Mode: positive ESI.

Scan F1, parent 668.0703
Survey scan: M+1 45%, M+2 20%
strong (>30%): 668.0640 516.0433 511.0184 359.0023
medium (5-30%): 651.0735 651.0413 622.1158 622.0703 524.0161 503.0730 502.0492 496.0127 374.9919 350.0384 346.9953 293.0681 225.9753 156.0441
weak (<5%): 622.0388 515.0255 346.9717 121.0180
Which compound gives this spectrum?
Formula candidates: C26H22NO20+ 0.10. Losses from the precursor: NH3 to 651.0413. RT 19 s.

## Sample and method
Source: Homo sapiens
Mass spectrometer: ABI Sciex 6600 TripleTOF
Study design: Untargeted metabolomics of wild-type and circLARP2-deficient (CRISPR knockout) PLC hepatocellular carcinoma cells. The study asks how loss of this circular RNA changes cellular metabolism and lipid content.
Genotype: wild type
Strain: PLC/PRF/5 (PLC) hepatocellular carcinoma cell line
Material: Cultured cells
Run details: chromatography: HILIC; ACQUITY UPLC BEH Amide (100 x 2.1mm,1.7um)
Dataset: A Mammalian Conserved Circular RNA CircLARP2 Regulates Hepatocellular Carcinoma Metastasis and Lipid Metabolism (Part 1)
